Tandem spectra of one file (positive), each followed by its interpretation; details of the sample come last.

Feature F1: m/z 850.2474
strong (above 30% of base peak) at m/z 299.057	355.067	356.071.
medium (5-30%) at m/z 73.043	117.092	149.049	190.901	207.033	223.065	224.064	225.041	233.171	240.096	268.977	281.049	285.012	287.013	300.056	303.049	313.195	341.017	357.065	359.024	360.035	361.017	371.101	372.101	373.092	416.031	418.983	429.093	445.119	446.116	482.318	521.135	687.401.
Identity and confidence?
Reads as siloxane background ion. Confidence 0.95. RT 10.1 min.

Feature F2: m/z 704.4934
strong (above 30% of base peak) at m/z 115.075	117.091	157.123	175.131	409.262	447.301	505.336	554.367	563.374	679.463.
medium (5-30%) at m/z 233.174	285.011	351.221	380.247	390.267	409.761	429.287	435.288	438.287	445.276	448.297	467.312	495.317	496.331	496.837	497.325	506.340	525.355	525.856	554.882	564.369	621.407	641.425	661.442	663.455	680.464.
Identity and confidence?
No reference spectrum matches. Formula: undetermined. Low-mass fragments fit 117.091 C6H13O2+, 115.075 C6H11O2+. RT 10.7 min.

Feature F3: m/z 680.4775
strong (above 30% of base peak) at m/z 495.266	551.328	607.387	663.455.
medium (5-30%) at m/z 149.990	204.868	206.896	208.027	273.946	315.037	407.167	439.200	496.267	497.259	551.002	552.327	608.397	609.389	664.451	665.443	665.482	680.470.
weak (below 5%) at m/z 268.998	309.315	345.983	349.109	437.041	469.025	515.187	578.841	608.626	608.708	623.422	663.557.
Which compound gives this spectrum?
Likely Tris(2,4-di-tert-butylphenyl)phosphate, CC(C)(C)c1ccc(OP(=O)(Oc2ccc(C(C)(C)C)cc2C(C)(C)C)Oc2ccc(C(C)(C)C)cc2C(C)(C)C)c(C(C)(C)C)c1 (C42H63O4P, [M+NH4]+). Class: Organic phosphoric acids and derivatives. This scan alone may not settle the call. Confidence 0.75. RT 10.8 min.
Fragment ions: 664.451 C41H63NO4P+ (loss of CH4) | 663.455 C42H64O4P+ (loss of NH3) | 623.422 C39H60O4P+ (loss of C3H7N) | 608.397 C38H57O4P+• | 551.328 C34H48O4P+ | 495.266 C30H40O4P+ | 309.315 C21H41O+
Candidates for C42H63O4P [M+NH4]+, with the chance of each: Tris(2,4-di-tert-butylphenyl)phosphate, CC(C)(C)c1ccc(OP(=O)(Oc2ccc(C(C)(C)C)cc2C(C)(C)C)Oc2ccc(C(C)(C)C)cc2C(C)(C)C)c(C(C)(C)C)c1, p=75% | something else, p=25%

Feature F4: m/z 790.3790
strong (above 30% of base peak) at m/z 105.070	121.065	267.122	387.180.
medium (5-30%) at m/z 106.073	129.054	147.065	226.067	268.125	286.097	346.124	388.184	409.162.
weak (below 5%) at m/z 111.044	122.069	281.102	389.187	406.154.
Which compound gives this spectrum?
Ion formula probably C44H56NO12+. This ion alone may not settle the call. Confidence 0.72. RT 5.3 min.
Fragment ions: 409.162 C24H25O6+ | 387.180 C22H27O6+ | 286.097 C20H14O2+• | 281.102 C14H17O6+ | 267.122 C14H19O5+ | 147.065 C6H11O4+ | 129.054 C6H9O3+ | 121.065 C8H9O+ | 105.070 C8H9+

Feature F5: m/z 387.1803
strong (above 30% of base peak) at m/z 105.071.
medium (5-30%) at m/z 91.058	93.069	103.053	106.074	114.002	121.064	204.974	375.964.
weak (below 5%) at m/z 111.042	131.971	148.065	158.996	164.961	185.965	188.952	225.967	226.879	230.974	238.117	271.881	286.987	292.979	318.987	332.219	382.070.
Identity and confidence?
Ion C22H27O6+, likely [M+H]+ of C22H26O6; structure open. This scan alone may not settle the call. Confidence 0.86. RT 5.2 min.
Fragment ions: 121.064 C8H9O+ | 105.071 C8H9+ | 103.053 C8H7+ | 93.069 C7H9+
Candidates for C22H26O6 [M+H]+, with the chance of each: Cc1ccc(C2OC3COC(c4ccc(C)cc4)OC3C(C(O)CO)O2)cc1, p=33% | Cc1ccc(C2OCC(C(O)C(O)C3COC(c4ccc(C)cc4)O3)O2)cc1, p=10% | Cc1ccc(C2OC3COC(c4ccccc4C)OC3C(C(O)CO)O2)cc1, p=5% | Cc1cccc(C2OC3COC(c4cccc(C)c4)OC3C(C(O)CO)O2)c1, p=4% | Cc1ccccc1C1OC2COC(c3ccccc3C)OC2C(C(O)CO)O1, p=3% | something else, p=45%

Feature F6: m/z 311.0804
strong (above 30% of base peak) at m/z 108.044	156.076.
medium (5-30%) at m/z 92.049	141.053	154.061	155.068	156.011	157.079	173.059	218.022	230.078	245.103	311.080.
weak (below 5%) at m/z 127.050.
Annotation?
Likely Sulfadimethoxine, COc1cc(NS(=O)(=O)c2ccc(N)cc2)nc(OC)n1 (C12H14N4O4S, [M+H]+). Confidence 0.79. RT 3.8 min.
Fragment ions: 311.080 precursor | 245.103 C12H13N4O2+ (loss of H2O2S) | 218.022 C6H8N3O4S+ (*S(=O)(=O)Nc1cc(OC)nc(OC)n1) | 156.076 C6H10N3O2+ (*Nc1cc(OC)nc(OC)n1) | 156.011 C6H6NO2S+ (*S(=O)(=O)c1ccc(N)cc1) | 154.061 C6H8N3O2+ (*Nc1cc(OC)nc(OC)n1) | 127.050 C5H7N2O2+ | 108.044 C6H6NO+ | 92.049 C6H6N+ (*c1ccc(N)cc1)
Candidates for C12H14N4O4S [M+H]+, with the chance of each: Sulfadimethoxine, COc1cc(NS(=O)(=O)c2ccc(N)cc2)nc(OC)n1, p=79% | sulphamoprine, COc1cc(OC)nc(NS(=O)(=O)c2ccc(N)cc2)n1, p=9% | Sulfadoxine, COc1ncnc(NS(=O)(=O)c2ccc(N)cc2)c1OC, p=5% | something else, p=7%

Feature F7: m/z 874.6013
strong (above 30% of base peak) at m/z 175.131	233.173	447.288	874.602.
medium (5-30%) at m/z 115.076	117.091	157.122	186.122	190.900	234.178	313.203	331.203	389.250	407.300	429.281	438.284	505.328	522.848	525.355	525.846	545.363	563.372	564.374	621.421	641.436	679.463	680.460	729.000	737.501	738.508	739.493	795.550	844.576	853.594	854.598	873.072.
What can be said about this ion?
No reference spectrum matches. Formula: undetermined. Low-mass fragments fit 157.122 C9H17O2+, 117.091 C6H13O2+. RT 9.7 min.

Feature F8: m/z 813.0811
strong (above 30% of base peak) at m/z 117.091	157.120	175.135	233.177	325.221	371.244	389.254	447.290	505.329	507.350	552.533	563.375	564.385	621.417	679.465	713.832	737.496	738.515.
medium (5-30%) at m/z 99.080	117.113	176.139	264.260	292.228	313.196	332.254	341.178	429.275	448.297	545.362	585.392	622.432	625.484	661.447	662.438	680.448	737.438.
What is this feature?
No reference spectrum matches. Formula: undetermined. Low-mass fragments fit 117.113 C4H13N4+, 117.091 C6H13O2+. RT 9.3 min.

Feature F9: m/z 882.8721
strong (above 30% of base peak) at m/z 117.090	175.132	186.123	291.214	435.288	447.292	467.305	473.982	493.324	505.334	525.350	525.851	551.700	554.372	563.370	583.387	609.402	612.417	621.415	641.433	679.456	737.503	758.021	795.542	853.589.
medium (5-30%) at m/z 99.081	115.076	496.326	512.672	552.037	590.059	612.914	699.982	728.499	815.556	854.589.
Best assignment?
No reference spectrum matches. Formula: undetermined. Low-mass fragments fit 115.076 C6H11O2+, 99.081 C6H11O+. RT 10.5 min.

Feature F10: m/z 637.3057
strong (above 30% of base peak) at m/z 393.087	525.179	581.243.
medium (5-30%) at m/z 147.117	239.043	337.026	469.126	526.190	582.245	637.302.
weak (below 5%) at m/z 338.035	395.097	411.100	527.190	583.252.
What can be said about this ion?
Ion formula probably C33H51O8P2+. Confidence 0.58. RT 8.1 min.
Fragment ions: 637.302 precursor | 581.243 C29H43O8P2+ (loss of C4H8) | 526.190 C25H36O8P2+• | 525.179 C25H35O8P2+ | 393.087 C15H23O8P2+ | 337.026 C18H10O5P+ | 239.043 C4H17O7P2+ | 147.117 C11H15+
Candidates for C33H50O8P2 [M+H]+, with the chance of each: CC(C)(C)c1ccc(OP2(=O)OCC3(CO2)COP(=O)(Oc2ccc(C(C)(C)C)cc2C(C)(C)C)OC3)c(C(C)(C)C)c1, p=47% | something else, p=53%

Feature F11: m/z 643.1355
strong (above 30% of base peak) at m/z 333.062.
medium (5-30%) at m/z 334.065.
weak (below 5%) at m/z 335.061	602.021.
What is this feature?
Ion formula probably C24H28N8NaO8S2+. Confidence 0.79. RT 3.8 min.

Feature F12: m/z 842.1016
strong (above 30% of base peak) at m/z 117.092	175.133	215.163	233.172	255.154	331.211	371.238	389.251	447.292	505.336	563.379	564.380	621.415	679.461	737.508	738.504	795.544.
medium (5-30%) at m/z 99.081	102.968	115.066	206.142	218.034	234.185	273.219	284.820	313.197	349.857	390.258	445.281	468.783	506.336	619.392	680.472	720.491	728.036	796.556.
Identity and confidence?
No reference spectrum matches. Formula: undetermined. Low-mass fragments fit 117.092 C6H13O2+, 99.081 C6H11O+. RT 9.5 min.

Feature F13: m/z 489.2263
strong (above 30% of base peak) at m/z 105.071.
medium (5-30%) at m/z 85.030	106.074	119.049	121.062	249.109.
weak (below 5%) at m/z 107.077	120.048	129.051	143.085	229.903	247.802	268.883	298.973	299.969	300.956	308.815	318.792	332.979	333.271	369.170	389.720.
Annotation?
Ion formula probably C30H33O6+. This ion alone may not settle the call. Confidence 0.77. RT 7.5 min.
Fragment ions: 119.049 C8H7O+ | 105.071 C8H9+

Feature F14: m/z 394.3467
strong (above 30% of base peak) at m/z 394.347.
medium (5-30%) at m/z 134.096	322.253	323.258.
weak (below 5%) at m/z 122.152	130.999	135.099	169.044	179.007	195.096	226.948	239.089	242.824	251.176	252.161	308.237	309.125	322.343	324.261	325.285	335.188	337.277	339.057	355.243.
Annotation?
Likely DODPA, CC(C)(C)CC(C)(C)c1ccc(Nc2ccc(C(C)(C)CC(C)(C)C)cc2)cc1 (C28H43N, [M+H]+). Class: Benzene and substituted derivatives. This scan alone may not settle the call. Confidence 0.72. RT 9.7 min.
Fragment ions: 394.347 precursor | 322.253 C23H32N+ (*C(C)(C)c1ccc(Nc2ccc(C(C)(C)CC(C)(C)C)cc2)cc1) | 134.096 C9H12N+
Candidates for C28H43N [M+H]+, with the chance of each: DODPA, CC(C)(C)CC(C)(C)c1ccc(Nc2ccc(C(C)(C)CC(C)(C)C)cc2)cc1, p=72% | CCC(C)CC(C)(C)c1ccc(Nc2ccc(C(C)(C)CC(C)(C)C)cc2)cc1, p=5% | something else, p=23%

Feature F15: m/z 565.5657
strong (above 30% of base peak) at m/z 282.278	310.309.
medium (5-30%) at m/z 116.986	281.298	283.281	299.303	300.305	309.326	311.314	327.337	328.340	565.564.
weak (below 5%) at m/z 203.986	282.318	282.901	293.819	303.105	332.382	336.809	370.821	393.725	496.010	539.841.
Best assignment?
Likely N-[2-(hexadecanoylamino)ethyl]octadecanamide, CCCCCCCCCCCCCCCCCC(=O)NCCNC(=O)CCCCCCCCCCCCCCC or a close isomer (C36H72N2O2, [M+H]+). Class: Fatty Acyls. This scan alone may not settle the call. Confidence 0.74. RT 8.9 min.
Fragment ions: 565.564 precursor | 327.337 C20H43N2O+ | 310.309 C20H40NO+ | 309.326 C20H41N2+ | 282.278 C18H36NO+
Candidates for C36H72N2O2 [M+H]+, with the chance of each: N-[2-(hexadecanoylamino)ethyl]octadecanamide, CCCCCCCCCCCCCCCCCC(=O)NCCNC(=O)CCCCCCCCCCCCCCC, p=74% | something else, p=26%

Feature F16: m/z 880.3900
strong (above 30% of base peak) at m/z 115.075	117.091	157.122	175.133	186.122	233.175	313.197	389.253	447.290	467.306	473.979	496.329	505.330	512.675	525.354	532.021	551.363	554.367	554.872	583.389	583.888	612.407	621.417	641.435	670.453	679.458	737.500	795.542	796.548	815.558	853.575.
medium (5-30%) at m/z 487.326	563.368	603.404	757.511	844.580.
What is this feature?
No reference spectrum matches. Formula: undetermined. Low-mass fragments fit 157.122 C9H17O2+, 117.091 C6H13O2+, 115.075 C6H11O2+. RT 10.2 min.

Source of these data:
Acquired on: impact
Run type: blank
Method: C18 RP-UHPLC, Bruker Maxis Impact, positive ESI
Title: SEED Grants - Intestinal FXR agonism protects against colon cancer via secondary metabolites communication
Keywords: SEED Grants, Mouse, GNPS, Metabolomics
